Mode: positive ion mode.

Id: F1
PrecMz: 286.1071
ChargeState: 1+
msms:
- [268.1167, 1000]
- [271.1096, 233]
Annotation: Ion formula C16H16NO4+; adduct and structure open. A better scan would help confirm this. Retention 940 s.

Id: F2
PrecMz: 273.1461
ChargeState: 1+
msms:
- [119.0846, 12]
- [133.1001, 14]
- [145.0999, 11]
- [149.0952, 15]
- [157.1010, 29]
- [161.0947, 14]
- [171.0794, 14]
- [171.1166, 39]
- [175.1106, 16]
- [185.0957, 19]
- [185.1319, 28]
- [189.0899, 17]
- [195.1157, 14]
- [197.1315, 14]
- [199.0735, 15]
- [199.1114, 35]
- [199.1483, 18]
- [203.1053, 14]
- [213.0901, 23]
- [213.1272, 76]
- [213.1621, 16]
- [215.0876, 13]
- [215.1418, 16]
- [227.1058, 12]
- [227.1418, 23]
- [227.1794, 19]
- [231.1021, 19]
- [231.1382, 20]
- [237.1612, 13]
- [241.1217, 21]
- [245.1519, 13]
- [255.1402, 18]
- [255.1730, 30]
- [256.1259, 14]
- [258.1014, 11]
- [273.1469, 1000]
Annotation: C15H22NaO3+; most likely C15H22O3 as [M+Na]+. No structure assigned. (p = 0.77). Retention 944 s.
Assigned peaks: 273.1469: C15H22NaO3+ precursor | 231.1382: C15H19O2+ loss of H3NaO | 215.1418: C15H19O+ loss of H3NaO2 | 213.1272: C15H17O+ loss of H5NaO2 | 203.1053: C13H15O2+ loss of C2H7NaO | 199.1483: C15H19+ loss of H3NaO3 | 199.1114: C14H15O+ loss of CH7NaO2 | 199.0735: C11H12NaO2+ loss of C4H10O | 197.1315: C15H17+ loss of H5NaO3 | 195.1157: C15H15+ loss of H7NaO3 | 189.0899: C12H13O2+ loss of C3H9NaO | 185.1319: C14H17+ loss of CH5NaO3 | 185.0957: C13H13O+ loss of C2H9NaO2 | 175.1106: C12H15O+ loss of C3H7NaO2 | 171.1166: C13H15+ loss of C2H7NaO3 | 171.0794: C12H11O+ loss of C3H11NaO2 | 157.1010: C12H13+ loss of C3H9NaO3 | 149.0952: C10H13O+ loss of C5H9NaO2 | 145.0999: C11H13+ loss of C4H9NaO3 | 133.1001: C10H13+ loss of C5H9NaO3 | 119.0846: C9H11+ loss of C6H11NaO3

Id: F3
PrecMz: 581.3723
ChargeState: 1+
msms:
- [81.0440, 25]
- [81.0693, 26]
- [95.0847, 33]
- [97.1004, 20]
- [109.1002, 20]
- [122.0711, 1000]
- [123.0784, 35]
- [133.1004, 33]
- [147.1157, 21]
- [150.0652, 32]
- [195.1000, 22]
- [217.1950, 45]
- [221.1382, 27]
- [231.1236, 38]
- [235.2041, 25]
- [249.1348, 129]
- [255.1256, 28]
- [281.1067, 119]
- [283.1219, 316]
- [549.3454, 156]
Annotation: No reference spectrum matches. Ranked ion formulas (unconfirmed): C30H53N4O5S+ (82% of fragment height). Losses from the precursor: CH4O to 549.3454. Small ions: 122.0711 C6H8N3+. Retention 947 s.

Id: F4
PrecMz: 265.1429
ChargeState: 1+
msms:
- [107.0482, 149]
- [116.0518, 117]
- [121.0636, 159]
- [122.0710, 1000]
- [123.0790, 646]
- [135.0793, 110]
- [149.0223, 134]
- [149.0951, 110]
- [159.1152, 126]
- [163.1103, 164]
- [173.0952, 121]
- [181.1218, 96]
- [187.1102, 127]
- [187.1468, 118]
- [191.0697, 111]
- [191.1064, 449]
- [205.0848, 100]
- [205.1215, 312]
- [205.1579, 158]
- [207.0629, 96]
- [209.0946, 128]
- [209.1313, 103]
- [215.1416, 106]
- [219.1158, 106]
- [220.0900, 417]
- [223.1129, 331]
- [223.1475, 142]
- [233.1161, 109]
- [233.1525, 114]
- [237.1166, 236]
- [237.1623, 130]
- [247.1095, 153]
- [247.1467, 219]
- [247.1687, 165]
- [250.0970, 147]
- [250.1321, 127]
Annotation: Ion formula C15H21O4+; adduct and structure open. A better scan would help confirm this. Retention 959 s.

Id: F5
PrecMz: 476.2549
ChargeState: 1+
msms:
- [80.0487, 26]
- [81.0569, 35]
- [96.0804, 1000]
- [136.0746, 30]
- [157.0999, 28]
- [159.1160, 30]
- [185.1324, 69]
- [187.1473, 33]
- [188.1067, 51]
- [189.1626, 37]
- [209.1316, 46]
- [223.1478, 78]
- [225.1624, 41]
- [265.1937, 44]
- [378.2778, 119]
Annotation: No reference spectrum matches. No formula scored well. Losses from the precursor: H3PO4 to 378.2778. Small ions: 96.0804 C6H10N+. Retention 964 s.

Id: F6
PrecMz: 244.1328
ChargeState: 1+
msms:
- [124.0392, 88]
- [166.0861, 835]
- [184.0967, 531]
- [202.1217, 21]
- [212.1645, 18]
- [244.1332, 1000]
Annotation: C15H18NO2+; most likely C15H17NO2 as [M+H]+. No structure assigned. (p = 0.73). Retention 967 s.
Assigned peaks: 244.1332: C15H18NO2+ precursor | 166.0861: C9H12NO2+ loss of C6H6 | 124.0392: C6H6NO2+ loss of C9H12

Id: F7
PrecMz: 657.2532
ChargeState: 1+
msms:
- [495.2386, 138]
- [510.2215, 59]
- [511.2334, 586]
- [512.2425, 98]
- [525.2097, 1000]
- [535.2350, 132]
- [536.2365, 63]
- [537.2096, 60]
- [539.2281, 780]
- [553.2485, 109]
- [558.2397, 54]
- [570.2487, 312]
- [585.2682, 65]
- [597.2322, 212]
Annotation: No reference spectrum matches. No formula scored well. Losses from the precursor: C2H4O2 to 597.2322, C5H8O4 to 525.2097. Retention 967 s.

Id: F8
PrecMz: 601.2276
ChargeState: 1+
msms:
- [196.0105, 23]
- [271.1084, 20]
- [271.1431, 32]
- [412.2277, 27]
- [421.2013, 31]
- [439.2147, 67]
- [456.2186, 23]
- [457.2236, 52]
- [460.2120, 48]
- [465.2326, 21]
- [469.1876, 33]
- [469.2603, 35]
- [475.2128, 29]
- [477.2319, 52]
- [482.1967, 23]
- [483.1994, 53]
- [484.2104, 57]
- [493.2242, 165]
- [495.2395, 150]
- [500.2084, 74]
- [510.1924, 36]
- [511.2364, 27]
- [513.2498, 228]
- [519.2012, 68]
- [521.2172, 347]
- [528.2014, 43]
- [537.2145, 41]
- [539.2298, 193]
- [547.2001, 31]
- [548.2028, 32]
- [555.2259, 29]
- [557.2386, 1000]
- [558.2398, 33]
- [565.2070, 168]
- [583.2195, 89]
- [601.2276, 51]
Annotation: C32H33N4O8+; most likely C32H32N4O8 as [M+H]+. No structure assigned. (p = 0.82). Retention 971 s.
Assigned peaks: 601.2276: C32H33N4O8+ precursor | 565.2070: C32H29N4O6+ loss of 2 H2O | 557.2386: C31H33N4O6+ loss of CO2 | 528.2014: C31H30NO7+ loss of CH3N3O | 513.2498: C30H33N4O4+ loss of C2O4 | 495.2395: C30H31N4O3+ loss of C2H2O5 | 484.2104: C30H30NO5+ loss of C2H3N3O3 | 460.2120: C28H30NO5+ loss of C4H3N3O3

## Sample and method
Source given for the study: environmental samples
Instrument: Q Exactive
Preparation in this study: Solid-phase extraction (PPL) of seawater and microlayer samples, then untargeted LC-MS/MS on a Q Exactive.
Material: dissolved organic matter
Extract: solid-phase extraction (PPL)
Setting: seaspray mesocosm
Study: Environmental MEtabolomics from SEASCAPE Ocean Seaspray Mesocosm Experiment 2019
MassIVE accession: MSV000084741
